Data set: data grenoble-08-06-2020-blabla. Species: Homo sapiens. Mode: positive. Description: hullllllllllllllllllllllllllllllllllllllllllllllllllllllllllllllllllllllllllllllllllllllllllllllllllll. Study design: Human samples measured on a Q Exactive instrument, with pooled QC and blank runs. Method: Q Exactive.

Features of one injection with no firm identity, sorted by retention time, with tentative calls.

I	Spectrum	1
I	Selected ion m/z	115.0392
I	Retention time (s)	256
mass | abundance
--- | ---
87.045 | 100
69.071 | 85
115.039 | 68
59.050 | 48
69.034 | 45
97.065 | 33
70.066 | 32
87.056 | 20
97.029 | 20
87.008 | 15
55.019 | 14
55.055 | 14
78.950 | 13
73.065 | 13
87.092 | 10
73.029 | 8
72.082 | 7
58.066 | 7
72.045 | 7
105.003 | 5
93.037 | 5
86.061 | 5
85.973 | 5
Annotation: Losses from the precursor: H2O to 97.029, CO to 87.045, C2H4 to 87.008, CH2O2 to 69.034. Low-mass fragments fit 97.029 C5H5O2+, 87.045 C4H7O2+, 87.008 C3H3O3+, 69.034 C4H5O+.

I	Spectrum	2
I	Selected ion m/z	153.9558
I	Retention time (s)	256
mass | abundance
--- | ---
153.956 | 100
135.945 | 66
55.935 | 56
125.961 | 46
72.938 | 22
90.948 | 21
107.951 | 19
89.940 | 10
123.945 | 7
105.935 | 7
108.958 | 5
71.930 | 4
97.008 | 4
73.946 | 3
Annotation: Likely iron adduct ion: FeC2H5NO2Na+.

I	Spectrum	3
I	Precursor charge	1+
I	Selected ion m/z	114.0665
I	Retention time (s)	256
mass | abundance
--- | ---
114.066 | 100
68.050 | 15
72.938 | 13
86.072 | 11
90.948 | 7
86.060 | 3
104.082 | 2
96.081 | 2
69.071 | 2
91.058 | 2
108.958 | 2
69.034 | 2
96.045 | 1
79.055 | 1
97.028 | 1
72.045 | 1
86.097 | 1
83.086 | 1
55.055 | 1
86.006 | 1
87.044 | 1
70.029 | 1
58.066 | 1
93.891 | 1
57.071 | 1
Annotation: Ion formula probably C4H8N3O+.

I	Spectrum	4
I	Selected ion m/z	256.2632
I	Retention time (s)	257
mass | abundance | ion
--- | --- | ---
256.263 | 100 | C16H34NO+ precursor
88.076 | 10 | C4H10NO+
57.071 | 10 | C4H9+
108.045 | 8 | 
240.086 | 6 | 
102.092 | 5 | C5H12NO+
71.086 | 5 | C5H11+
125.071 | 4 | 
69.070 | 4 | C5H9+
55.055 | 3 | C4H7+
58.074 | 3 | 
74.061 | 3 | C3H8NO+
83.086 | 2 | C6H11+
116.106 | 2 | C6H14NO+
81.070 | 2 | C6H9+
95.086 | 2 | C7H11+
82.031 | 2 | 
220.131 | 2 | 
98.068 | 2 | 
240.147 | 1 | 
72.901 | 1 | 
68.892 | 1 | 
Annotation: Tentatively Palmitamide, CCCCCCCCCCCCCCCC(N)=O or a related isomer (C16H33NO, [M+H]+).
Possible structures for C16H33NO [M+H]+ (probability): Palmitamide, CCCCCCCCCCCCCCCC(N)=O, p=0.51; other, p=0.49

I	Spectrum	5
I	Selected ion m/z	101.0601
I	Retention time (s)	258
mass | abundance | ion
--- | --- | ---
55.055 | 100 | C4H7+ (loss of CH2O2)
59.050 | 29 | C3H7O+ (loss of C2H2O)
101.060 | 27 | C5H9O2+ precursor
83.050 | 24 | C5H7O+ (loss of H2O)
85.029 | 13 | C4H5O2+ (loss of CH4)
55.019 | 7 | C3H3O+ (loss of C2H6O)
Annotation: Likely formula C5H8O2 ([M+H]+, ion C5H9O2+). Likely class: Lactones.
Possible structures for C5H8O2 [M+H]+ (probability): 5-valerolactone, O=C1CCCCO1, p=0.38; 2(3H)-Furanone, dihydro-3-methyl-, (R)-, CC1CCOC1=O, p=0.07; Acetylacetone, CC(=O)CC(C)=O, p=0.06; CCC(=O)C(C)=O, p=0.06; Gamma-Valerolactone, CC1CCC(=O)O1, p=0.05; other, p=0.38

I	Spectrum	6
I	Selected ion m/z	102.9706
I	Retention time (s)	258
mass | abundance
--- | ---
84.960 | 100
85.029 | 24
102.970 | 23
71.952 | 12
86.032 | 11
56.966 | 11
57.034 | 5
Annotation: Losses from the precursor: H2O to 84.960, CH2O2 to 56.966.

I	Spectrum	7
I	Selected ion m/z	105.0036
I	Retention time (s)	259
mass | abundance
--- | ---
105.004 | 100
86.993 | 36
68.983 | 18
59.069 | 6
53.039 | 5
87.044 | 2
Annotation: Losses from the precursor: H2O to 86.993, 2 H2O to 68.983.

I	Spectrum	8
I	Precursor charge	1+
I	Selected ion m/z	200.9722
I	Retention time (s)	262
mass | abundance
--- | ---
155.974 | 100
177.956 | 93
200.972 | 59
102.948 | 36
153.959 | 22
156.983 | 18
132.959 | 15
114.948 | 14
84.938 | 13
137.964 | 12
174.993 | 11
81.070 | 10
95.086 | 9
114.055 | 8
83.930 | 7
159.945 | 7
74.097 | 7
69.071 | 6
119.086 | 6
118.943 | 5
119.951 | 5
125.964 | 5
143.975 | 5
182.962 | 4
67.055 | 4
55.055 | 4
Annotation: Likely inorganic or metal-containing ion.

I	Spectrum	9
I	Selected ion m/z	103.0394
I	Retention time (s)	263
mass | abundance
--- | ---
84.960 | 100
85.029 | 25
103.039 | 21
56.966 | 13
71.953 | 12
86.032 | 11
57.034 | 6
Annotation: Losses from the precursor: H2O to 85.029. Low-mass fragments fit 85.029 C4H5O2+.

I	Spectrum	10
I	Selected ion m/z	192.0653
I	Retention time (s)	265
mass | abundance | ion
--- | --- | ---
146.060 | 100 | C9H8NO+ (loss of CH2O2)
174.055 | 35 | C10H8NO2+ (loss of H2O)
94.066 | 31 | C6H8N+ (loss of C4H2O3)
150.055 | 24 | C8H8NO2+ (loss of C2H2O)
132.044 | 16 | C8H6NO+ (loss of C2H4O2)
99.008 | 16 | C4H3O3+ (loss of C6H7N)
192.065 | 13 | C10H10NO3+ precursor
104.050 | 11 | C7H6N+ (loss of C3H4O3)
164.070 | 5 | C9H10NO2+ (loss of CO)
118.065 | 4 | C8H8N+ (loss of C2H2O3)
Annotation: Likely formula C10H9NO3 ([M+H]+, ion C10H10NO3+).

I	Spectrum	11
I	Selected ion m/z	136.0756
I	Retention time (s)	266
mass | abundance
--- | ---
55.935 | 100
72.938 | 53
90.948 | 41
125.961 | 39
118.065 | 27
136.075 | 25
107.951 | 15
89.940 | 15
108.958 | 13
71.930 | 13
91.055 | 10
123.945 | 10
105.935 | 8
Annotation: Ion formula probably C8H10NO+. Possibly formed in the source. Some main peaks are unassigned, so the spectrum may be mixed.

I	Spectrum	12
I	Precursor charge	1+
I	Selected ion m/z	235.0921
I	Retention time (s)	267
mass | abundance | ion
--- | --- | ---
102.055 | 100 | C4H8NO2+
235.092 | 50 | C8H15N2O6+ precursor
56.050 | 47 | C3H6N+
132.065 | 28 | C5H10NO3+
160.060 | 28 | C6H10NO4+ (loss of C2H5NO2)
217.081 | 18 | C8H13N2O5+ (loss of H2O)
189.086 | 16 | 
57.071 | 12 | C4H9+
114.055 | 7 | C5H8NO2+
86.060 | 7 | C4H8NO+
179.106 | 6 | 
88.040 | 4 | C3H6NO2+
74.060 | 4 | C3H8NO+
Annotation: Likely Ethylenediaminetriacetic acid, O=C(O)CNCCN(CC(=O)O)CC(=O)O (C8H14N2O6, [M+H]+). Likely class: Carboxylic acids and derivatives.
Possible structures for C8H14N2O6 [M+H]+ (probability): Ethylenediaminetriacetic acid, O=C(O)CNCCN(CC(=O)O)CC(=O)O, p=0.70; other, p=0.30

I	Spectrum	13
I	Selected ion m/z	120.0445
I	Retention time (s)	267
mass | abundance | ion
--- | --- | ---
120.044 | 100 | C7H6NO+ precursor
92.050 | 78 | C6H6N+ (loss of CO)
84.960 | 32 | 
74.061 | 21 | 
56.050 | 17 | 
65.039 | 13 | C5H5+ (loss of C2HNO)
97.008 | 9 | 
102.971 | 9 | 
61.040 | 7 | 
102.055 | 6 | 
103.055 | 6 | 
72.081 | 5 | 
90.948 | 5 | 
93.956 | 4 | 
Annotation: Likely 2-Aminobenzoic acid, Nc1ccccc1C(=O)O (C7H7NO2, [M+H-H2O]+).
Possible structures for C7H7NO2 [M+H-H2O]+ (probability): 2-Aminobenzoic acid, Nc1ccccc1C(=O)O, p=0.82; other, p=0.18

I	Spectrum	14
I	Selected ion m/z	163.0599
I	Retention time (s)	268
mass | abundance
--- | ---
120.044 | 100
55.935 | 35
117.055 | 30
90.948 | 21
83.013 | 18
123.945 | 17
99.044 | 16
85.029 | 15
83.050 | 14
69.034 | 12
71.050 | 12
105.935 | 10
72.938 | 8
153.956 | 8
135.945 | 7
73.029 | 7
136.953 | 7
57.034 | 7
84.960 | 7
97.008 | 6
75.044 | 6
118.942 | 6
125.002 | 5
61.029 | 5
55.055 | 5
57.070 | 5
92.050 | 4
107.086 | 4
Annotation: Ion formula probably C6H11O5+. Some main peaks are unassigned, so the spectrum may be mixed.

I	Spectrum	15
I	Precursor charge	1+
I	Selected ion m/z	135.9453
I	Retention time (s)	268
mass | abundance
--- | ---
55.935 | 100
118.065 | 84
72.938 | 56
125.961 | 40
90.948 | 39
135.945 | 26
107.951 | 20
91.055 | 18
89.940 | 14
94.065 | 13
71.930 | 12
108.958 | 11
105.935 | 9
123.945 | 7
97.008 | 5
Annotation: Likely inorganic or metal-containing ion.

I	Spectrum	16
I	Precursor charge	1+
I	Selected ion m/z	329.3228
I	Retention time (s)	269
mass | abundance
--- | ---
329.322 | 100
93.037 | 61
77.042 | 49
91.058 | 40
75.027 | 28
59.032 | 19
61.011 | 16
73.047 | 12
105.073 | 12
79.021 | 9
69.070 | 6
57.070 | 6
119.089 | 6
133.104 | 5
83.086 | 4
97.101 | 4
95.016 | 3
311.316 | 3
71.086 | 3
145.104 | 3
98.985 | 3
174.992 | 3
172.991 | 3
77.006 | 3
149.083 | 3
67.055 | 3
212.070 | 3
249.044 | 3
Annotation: Low-mass fragments fit 97.101 C7H13+, 83.086 C6H11+, 71.086 C5H11+, 69.070 C5H9+, 57.070 C4H9+.

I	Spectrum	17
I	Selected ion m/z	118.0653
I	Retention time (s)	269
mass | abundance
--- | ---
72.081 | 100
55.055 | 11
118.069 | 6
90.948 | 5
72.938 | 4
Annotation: Ion formula probably C8H8N+. Some main peaks are unassigned, so the spectrum may be mixed.

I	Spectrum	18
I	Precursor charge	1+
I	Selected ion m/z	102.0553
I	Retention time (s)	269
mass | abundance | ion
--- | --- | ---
85.029 | 100 | C4H5O2+ (loss of NH3)
102.055 | 21 | C4H8NO2+ precursor
57.034 | 12 | C3H5O+ (loss of CH3NO)
84.045 | 10 | C4H6NO+ (loss of H2O)
60.045 | 9 | C2H6NO+ (loss of C2H2O)
56.050 | 8 | C3H6N+ (loss of CH2O2)
74.061 | 7 | C3H8NO+ (loss of CO)
84.960 | 6 | 
87.068 | 5 | 
Annotation: Likely formula C4H7NO2 ([M+H]+, ion C4H8NO2+).
Possible structures for C4H7NO2 [M+H]+ (probability): Acetoacetamide, CC(=O)CC(N)=O, p=0.26; other, p=0.74

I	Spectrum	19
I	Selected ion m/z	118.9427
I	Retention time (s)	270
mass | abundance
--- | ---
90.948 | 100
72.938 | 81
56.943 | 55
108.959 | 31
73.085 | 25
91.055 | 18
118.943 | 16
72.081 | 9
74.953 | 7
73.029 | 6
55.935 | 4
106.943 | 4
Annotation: Likely inorganic or metal-containing ion.
